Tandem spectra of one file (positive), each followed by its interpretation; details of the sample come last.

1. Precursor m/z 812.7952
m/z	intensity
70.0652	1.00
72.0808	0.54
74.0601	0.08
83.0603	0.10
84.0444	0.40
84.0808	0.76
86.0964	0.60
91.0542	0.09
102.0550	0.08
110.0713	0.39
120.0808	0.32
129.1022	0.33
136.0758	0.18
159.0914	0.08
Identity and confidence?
By mass alone: 159.0914 C10H11N2+, 136.0758 C8H10NO+, 129.1022 C6H13N2O+, 120.0808 C8H10N+, 110.0713 C5H8N3+, 102.0550 C4H8NO2+, 91.0542 C7H7+, 86.0964 C5H12N+, 84.0808 C5H10N+, 84.0444 C4H6NO+, 83.0603 C4H7N2+, 74.0601 C3H8NO+, 72.0808 C4H10N+, 70.0652 C4H8N+. tR 2.5 min.

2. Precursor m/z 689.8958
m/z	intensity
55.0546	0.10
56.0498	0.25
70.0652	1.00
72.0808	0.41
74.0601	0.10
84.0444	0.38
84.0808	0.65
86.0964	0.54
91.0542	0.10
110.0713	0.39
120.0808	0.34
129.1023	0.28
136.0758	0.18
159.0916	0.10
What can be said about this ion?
By mass alone: 159.0916 C10H11N2+, 136.0758 C8H10NO+, 129.1023 C6H13N2O+, 120.0808 C8H10N+, 110.0713 C5H8N3+, 91.0542 C7H7+, 86.0964 C5H12N+, 84.0808 C5H10N+, 84.0444 C4H6NO+, 74.0601 C3H8NO+, 72.0808 C4H10N+, 70.0652 C4H8N+, 56.0498 C3H6N+, 55.0546 C4H7+. tR 2.5 min.

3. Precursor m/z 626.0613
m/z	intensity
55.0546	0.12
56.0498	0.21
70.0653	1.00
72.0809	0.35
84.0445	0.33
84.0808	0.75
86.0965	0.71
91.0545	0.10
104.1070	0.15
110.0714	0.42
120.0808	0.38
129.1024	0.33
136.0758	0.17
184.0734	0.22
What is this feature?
By mass alone: 136.0758 C8H10NO+, 129.1024 C6H13N2O+, 120.0808 C8H10N+, 110.0714 C5H8N3+, 104.1070 C5H14NO+, 91.0545 C7H7+, 86.0965 C5H12N+, 84.0808 C5H10N+, 84.0445 C4H6NO+, 72.0809 C4H10N+, 70.0653 C4H8N+, 56.0498 C3H6N+, 55.0546 C4H7+. tR 2.5 min.

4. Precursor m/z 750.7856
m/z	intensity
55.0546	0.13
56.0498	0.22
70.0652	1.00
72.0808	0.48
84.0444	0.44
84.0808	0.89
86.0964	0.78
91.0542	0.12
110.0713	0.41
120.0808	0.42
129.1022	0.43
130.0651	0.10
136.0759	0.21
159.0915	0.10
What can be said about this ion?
Candidate ion formulas, none certain: C53H100N+ 0.34. By mass alone: 159.0915 C10H11N2+, 136.0759 C8H10NO+, 130.0651 C9H8N+, 129.1022 C6H13N2O+, 120.0808 C8H10N+, 110.0713 C5H8N3+, 91.0542 C7H7+, 86.0964 C5H12N+, 84.0808 C5H10N+, 84.0444 C4H6NO+, 72.0808 C4H10N+, 70.0652 C4H8N+, 56.0498 C3H6N+, 55.0546 C4H7+. tR 2.5 min.

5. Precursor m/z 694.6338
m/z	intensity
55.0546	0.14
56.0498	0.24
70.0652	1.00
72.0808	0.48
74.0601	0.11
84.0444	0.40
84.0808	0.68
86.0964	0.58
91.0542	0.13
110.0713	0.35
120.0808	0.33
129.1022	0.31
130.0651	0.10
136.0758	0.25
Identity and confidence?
By mass alone: 136.0758 C8H10NO+, 130.0651 C9H8N+, 129.1022 C6H13N2O+, 120.0808 C8H10N+, 110.0713 C5H8N3+, 91.0542 C7H7+, 86.0964 C5H12N+, 84.0808 C5H10N+, 84.0444 C4H6NO+, 74.0601 C3H8NO+, 72.0808 C4H10N+, 70.0652 C4H8N+, 56.0498 C3H6N+, 55.0546 C4H7+. tR 2.5 min.

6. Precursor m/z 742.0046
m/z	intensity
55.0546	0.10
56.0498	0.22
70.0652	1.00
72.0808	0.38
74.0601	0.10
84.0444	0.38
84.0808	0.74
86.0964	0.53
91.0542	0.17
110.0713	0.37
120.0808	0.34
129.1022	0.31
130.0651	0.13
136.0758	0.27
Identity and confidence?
By mass alone: 136.0758 C8H10NO+, 130.0651 C9H8N+, 129.1022 C6H13N2O+, 120.0808 C8H10N+, 110.0713 C5H8N3+, 91.0542 C7H7+, 86.0964 C5H12N+, 84.0808 C5H10N+, 84.0444 C4H6NO+, 74.0601 C3H8NO+, 72.0808 C4H10N+, 70.0652 C4H8N+, 56.0498 C3H6N+, 55.0546 C4H7+. tR 2.5 min.

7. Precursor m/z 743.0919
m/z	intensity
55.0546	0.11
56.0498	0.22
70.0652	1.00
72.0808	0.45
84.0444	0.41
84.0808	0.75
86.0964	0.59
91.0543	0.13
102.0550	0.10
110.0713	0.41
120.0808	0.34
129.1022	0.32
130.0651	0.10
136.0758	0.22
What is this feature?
By mass alone: 136.0758 C8H10NO+, 130.0651 C9H8N+, 129.1022 C6H13N2O+, 120.0808 C8H10N+, 110.0713 C5H8N3+, 102.0550 C4H8NO2+, 91.0543 C7H7+, 86.0964 C5H12N+, 84.0808 C5H10N+, 84.0444 C4H6NO+, 72.0808 C4H10N+, 70.0652 C4H8N+, 56.0498 C3H6N+, 55.0546 C4H7+. tR 2.5 min.

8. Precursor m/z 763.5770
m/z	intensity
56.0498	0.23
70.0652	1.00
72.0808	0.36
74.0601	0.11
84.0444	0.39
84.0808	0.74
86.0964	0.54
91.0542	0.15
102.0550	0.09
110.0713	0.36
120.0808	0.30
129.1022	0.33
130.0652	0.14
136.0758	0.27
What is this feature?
By mass alone: 136.0758 C8H10NO+, 130.0652 C9H8N+, 129.1022 C6H13N2O+, 120.0808 C8H10N+, 110.0713 C5H8N3+, 102.0550 C4H8NO2+, 91.0542 C7H7+, 86.0964 C5H12N+, 84.0808 C5H10N+, 84.0444 C4H6NO+, 74.0601 C3H8NO+, 72.0808 C4H10N+, 70.0652 C4H8N+, 56.0498 C3H6N+. tR 2.5 min.

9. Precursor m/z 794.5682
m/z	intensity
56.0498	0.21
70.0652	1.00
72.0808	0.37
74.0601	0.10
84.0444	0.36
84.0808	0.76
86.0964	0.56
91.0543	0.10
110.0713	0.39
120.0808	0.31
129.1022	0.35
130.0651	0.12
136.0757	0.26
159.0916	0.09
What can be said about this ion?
By mass alone: 159.0916 C10H11N2+, 136.0757 C8H10NO+, 130.0651 C9H8N+, 129.1022 C6H13N2O+, 120.0808 C8H10N+, 110.0713 C5H8N3+, 91.0543 C7H7+, 86.0964 C5H12N+, 84.0808 C5H10N+, 84.0444 C4H6NO+, 74.0601 C3H8NO+, 72.0808 C4H10N+, 70.0652 C4H8N+, 56.0498 C3H6N+. tR 2.5 min.

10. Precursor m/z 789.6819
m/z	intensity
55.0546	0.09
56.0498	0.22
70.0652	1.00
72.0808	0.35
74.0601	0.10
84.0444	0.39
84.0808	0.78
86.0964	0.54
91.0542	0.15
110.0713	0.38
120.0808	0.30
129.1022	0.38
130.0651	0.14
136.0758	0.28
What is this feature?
By mass alone: 136.0758 C8H10NO+, 130.0651 C9H8N+, 129.1022 C6H13N2O+, 120.0808 C8H10N+, 110.0713 C5H8N3+, 91.0542 C7H7+, 86.0964 C5H12N+, 84.0808 C5H10N+, 84.0444 C4H6NO+, 74.0601 C3H8NO+, 72.0808 C4H10N+, 70.0652 C4H8N+, 56.0498 C3H6N+, 55.0546 C4H7+. tR 2.5 min.

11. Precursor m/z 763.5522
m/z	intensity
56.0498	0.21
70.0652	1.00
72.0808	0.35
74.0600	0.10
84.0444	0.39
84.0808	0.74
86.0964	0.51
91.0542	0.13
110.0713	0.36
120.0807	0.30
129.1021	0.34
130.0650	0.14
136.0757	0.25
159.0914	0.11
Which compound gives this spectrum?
By mass alone: 159.0914 C10H11N2+, 136.0757 C8H10NO+, 130.0650 C9H8N+, 129.1021 C6H13N2O+, 120.0807 C8H10N+, 110.0713 C5H8N3+, 91.0542 C7H7+, 86.0964 C5H12N+, 84.0808 C5H10N+, 84.0444 C4H6NO+, 74.0600 C3H8NO+, 72.0808 C4H10N+, 70.0652 C4H8N+, 56.0498 C3H6N+. tR 2.5 min.

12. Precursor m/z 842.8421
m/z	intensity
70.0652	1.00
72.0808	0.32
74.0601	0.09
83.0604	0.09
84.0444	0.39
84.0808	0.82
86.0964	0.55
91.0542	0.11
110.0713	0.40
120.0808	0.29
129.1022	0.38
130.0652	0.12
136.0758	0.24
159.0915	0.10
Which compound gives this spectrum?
By mass alone: 159.0915 C10H11N2+, 136.0758 C8H10NO+, 130.0652 C9H8N+, 129.1022 C6H13N2O+, 120.0808 C8H10N+, 110.0713 C5H8N3+, 91.0542 C7H7+, 86.0964 C5H12N+, 84.0808 C5H10N+, 84.0444 C4H6NO+, 83.0604 C4H7N2+, 74.0601 C3H8NO+, 72.0808 C4H10N+, 70.0652 C4H8N+. tR 2.5 min.

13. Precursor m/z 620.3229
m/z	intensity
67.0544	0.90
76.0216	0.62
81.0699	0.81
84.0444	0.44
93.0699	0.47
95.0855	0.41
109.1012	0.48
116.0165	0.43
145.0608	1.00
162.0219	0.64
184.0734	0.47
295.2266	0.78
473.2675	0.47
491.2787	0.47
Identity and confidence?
By mass alone: 145.0608 C5H9N2O3+, 109.1012 C8H13+, 95.0855 C7H11+, 93.0699 C7H9+, 84.0444 C4H6NO+, 81.0699 C6H9+, 67.0544 C5H7+. tR 2.5 min.

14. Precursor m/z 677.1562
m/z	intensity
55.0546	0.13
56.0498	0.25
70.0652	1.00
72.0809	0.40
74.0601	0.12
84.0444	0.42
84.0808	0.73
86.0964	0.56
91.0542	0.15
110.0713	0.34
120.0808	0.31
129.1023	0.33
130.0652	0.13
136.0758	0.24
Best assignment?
By mass alone: 136.0758 C8H10NO+, 130.0652 C9H8N+, 129.1023 C6H13N2O+, 120.0808 C8H10N+, 110.0713 C5H8N3+, 91.0542 C7H7+, 86.0964 C5H12N+, 84.0808 C5H10N+, 84.0444 C4H6NO+, 74.0601 C3H8NO+, 72.0809 C4H10N+, 70.0652 C4H8N+, 56.0498 C3H6N+, 55.0546 C4H7+. tR 2.6 min.

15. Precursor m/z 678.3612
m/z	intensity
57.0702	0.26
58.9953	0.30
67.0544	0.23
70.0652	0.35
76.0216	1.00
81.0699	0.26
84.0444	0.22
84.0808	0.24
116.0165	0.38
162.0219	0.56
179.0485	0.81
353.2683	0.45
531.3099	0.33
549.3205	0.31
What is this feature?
Mass differences fit C5H7NO3 to 549.3205. By mass alone: 84.0808 C5H10N+, 84.0444 C4H6NO+, 81.0699 C6H9+, 70.0652 C4H8N+, 67.0544 C5H7+, 57.0702 C4H9+. tR 2.6 min.

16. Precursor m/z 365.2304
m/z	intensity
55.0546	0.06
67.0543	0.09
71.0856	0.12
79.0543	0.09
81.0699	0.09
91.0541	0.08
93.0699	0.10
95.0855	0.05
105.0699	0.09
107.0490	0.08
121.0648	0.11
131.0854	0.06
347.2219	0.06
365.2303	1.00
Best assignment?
Best ion formula, uncertain: C19H34NaO5+. Another ion of the same compound would help confirm this. tR 2.7 min.
Assigned peaks: 55.0546 = C4H7+; 67.0543 = C5H7+; 71.0856 = C5H11+; 79.0543 = C6H7+; 81.0699 = C6H9+; 91.0541 = C7H7+; 93.0699 = C7H9+; 95.0855 = C7H11+; 105.0699 = C8H9+; 107.0490 = C7H7O+; 121.0648 = C8H9O+; 131.0854 = C10H11+; 365.2303 = precursor

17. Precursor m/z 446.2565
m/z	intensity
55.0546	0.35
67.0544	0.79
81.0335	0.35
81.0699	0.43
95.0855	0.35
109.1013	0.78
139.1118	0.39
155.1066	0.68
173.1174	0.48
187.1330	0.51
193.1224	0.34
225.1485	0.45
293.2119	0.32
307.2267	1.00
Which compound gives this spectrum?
Best ion formula, uncertain: C22H40NO6S+. tR 2.7 min.
Assigned peaks: 55.0546 = C4H7+; 67.0544 = C5H7+; 81.0335 = C5H5O+; 81.0699 = C6H9+; 95.0855 = C7H11+; 109.1013 = C8H13+; 139.1118 = C9H15O+; 155.1066 = C9H15O2+; 173.1174 = C9H17O3+; 187.1330 = C10H19O3+; 193.1224 = C12H17O2+; 225.1485 = C13H21O3+; 293.2119 = C18H29O3+; 307.2267 = C19H31O3+

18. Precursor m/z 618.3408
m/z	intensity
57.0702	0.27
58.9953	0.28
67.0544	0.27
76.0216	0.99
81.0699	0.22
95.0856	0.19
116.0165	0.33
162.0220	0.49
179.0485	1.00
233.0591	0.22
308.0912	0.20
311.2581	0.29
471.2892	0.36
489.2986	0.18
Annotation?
Mass differences fit C5H7NO3 to 489.2986. By mass alone: 95.0856 C7H11+, 81.0699 C6H9+, 67.0544 C5H7+, 57.0702 C4H9+. tR 2.7 min.

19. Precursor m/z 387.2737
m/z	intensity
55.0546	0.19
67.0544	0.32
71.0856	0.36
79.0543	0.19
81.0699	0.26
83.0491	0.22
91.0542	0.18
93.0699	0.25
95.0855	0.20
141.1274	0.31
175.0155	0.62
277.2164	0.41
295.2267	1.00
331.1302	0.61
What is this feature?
Ion C21H39O6+, likely [M+H]+ of C21H38O6; structure open. tR 2.8 min.
Assigned peaks: 55.0546 = C4H7+; 67.0544 = C5H7+; 71.0856 = C5H11+; 79.0543 = C6H7+; 81.0699 = C6H9+; 83.0491 = C5H7O+; 91.0542 = C7H7+; 93.0699 = C7H9+; 95.0855 = C7H11+; 141.1274 = C9H17O+; 277.2164 = C18H29O2+; 295.2267 = C18H31O3+

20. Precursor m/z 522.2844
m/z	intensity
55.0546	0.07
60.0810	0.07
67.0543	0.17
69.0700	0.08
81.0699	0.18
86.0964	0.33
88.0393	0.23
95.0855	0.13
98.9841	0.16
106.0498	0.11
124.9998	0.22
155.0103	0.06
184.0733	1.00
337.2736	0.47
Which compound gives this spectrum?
Probably LPS 18:2, C24H44NO9P, as [M+H]+. tR 2.9 min.
Assigned peaks: 55.0546 = C4H7+; 60.0810 = C3H10N+; 67.0543 = C5H7+; 69.0700 = C5H9+; 81.0699 = C6H9+; 86.0964 = C5H12N+; 88.0393 = C3H6NO2+; 95.0855 = C7H11+; 98.9841 = H4O4P+; 106.0498 = C3H8NO3+; 124.9998 = C2H6O4P+; 155.0103 = C3H8O5P+; 184.0733 = C5H15NO4P+; 337.2736 = C21H37O3+

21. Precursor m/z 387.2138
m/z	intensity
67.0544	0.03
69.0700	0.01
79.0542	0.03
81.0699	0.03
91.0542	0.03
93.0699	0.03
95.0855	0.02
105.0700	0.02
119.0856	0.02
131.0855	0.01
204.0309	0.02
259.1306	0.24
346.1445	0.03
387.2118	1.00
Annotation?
By mass alone: 131.0855 C10H11+, 119.0856 C9H11+, 105.0700 C8H9+, 95.0855 C7H11+, 93.0699 C7H9+, 91.0542 C7H7+, 81.0699 C6H9+, 79.0542 C6H7+, 69.0700 C5H9+, 67.0544 C5H7+. tR 3.0 min.

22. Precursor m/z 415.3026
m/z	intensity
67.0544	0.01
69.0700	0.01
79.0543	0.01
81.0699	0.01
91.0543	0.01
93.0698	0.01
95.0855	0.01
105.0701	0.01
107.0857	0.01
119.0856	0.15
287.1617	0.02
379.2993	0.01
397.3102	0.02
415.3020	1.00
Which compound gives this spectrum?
Candidate ion formulas, none certain: C21H44NaO6+ 0.24; C27H43OS+ 0.13. By mass alone: 119.0856 C9H11+, 107.0857 C8H11+, 95.0855 C7H11+, 91.0543 C7H7+, 81.0699 C6H9+. tR 3.0 min.

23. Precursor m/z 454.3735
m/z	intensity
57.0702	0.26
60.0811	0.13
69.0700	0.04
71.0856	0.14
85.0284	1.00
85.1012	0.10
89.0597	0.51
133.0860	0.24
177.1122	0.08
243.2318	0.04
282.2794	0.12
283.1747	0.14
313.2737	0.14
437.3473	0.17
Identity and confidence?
[M+NH4]+ of C23H48O7; a weak lead is CCCCCCCCCCCOCCOCCOCCOCCOCCOCCO or something close to it. tR 3.0 min.
Assigned peaks: 57.0702 = C4H9+; 71.0856 = C5H11+; 85.0284 = C4H5O2+; 85.1012 = C6H13+; 89.0597 = C4H9O2+; 133.0860 = C6H13O3+; 177.1122 = C8H17O4+; 243.2318 = C15H31O2+; 283.1747 = C12H27O7+; 437.3473 = C23H49O7+
Possible structures for C23H48O7 [M+NH4]+ (probability): CCCCCCCCCCCOCCOCCOCCOCCOCCOCCO 0.63; none of these 0.37

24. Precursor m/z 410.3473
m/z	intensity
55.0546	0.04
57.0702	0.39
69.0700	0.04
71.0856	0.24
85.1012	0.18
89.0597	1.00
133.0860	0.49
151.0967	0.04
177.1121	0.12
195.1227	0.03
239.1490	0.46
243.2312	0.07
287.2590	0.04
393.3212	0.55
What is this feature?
[M+NH4]+ of C21H44O6; a weak lead is 2-[2-[2-[2-(2-undecoxyethoxy)ethoxy]ethoxy]ethoxy]ethanol, CCCCCCCCCCCOCCOCCOCCOCCOCCO or something close to it. tR 3.0 min.
Assigned peaks: 57.0702 = C4H9+; 69.0700 = C5H9+; 71.0856 = C5H11+; 85.1012 = C6H13+; 151.0967 = C6H15O4+; 239.1490 = C10H23O6+; 393.3212 = C21H45O6+
Possible structures for C21H44O6 [M+NH4]+ (probability): 2-[2-[2-[2-(2-undecoxyethoxy)ethoxy]ethoxy]ethoxy]ethanol, CCCCCCCCCCCOCCOCCOCCOCCOCCO 0.57; CC(C)CCCCCCCCOCCOCCOCCOCCOCCO 0.06; CCCCCCCC(C)CCOCCOCCOCCOCCOCCO 0.05; CCC(C)CCCCCCCOCCOCCOCCOCCOCCO 0.05; none of these 0.27

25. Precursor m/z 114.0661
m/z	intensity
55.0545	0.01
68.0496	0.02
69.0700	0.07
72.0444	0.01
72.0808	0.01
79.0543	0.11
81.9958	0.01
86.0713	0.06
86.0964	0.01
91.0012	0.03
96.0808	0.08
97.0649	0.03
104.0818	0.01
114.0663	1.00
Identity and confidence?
Composition C4H8N3O+; not identified further. tR 3.1 min.

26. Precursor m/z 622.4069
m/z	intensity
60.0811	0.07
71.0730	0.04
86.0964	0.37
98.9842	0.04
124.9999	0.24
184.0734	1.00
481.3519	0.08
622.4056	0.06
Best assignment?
Probably PC 23:1;O, C31H60NO9P, as [M+H]+. tR 3.1 min.
Assigned peaks: 60.0811 = C3H10N+; 86.0964 = C5H12N+; 124.9999 = C2H6O4P+; 184.0734 = C5H15NO4P+; 481.3519 = C28H49O6+; 622.4056 = precursor

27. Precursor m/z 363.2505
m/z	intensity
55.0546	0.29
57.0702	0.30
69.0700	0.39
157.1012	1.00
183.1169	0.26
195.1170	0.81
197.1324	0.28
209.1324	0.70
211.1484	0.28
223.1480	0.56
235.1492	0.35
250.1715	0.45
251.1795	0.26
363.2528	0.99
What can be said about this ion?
Best ion formula, uncertain: C20H36NaO4+. Another ion of the same compound would help confirm this. tR 3.2 min.

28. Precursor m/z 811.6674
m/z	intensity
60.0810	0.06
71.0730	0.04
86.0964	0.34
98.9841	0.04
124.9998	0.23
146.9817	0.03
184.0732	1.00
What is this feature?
Probably SM 42:3;O2, C47H91N2O6P, as [M+H]+. tR 3.3 min.
Assigned peaks: 60.0810 = C3H10N+; 86.0964 = C5H12N+; 98.9841 = H4O4P+; 124.9998 = C2H6O4P+; 184.0732 = C5H15NO4P+

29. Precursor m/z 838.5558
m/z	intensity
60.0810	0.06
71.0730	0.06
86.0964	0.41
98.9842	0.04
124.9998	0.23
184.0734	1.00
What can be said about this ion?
Best ion formula, uncertain: C44H82NNaO10P+. Another ion of the same compound would help confirm this. tR 3.4 min.
Assigned peaks: 60.0810 = C3H10N+; 86.0964 = C5H12N+

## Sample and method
Source: Mus musculus
Acquired on: Q Exactive
Preparation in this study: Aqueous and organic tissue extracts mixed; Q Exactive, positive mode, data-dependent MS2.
Study design: Mouse oesophagus tissue extracts from a Chagas disease model, comparing infected and uninfected animals collected at 12 and 89 days.
Sample metadata: material: oesophagus tissue; method: Q Exactive, positive mode, ddMS2; extract: aqueous and organic extracts mixed
Title: Mice GIMap Oesophagus Positive
MassIVE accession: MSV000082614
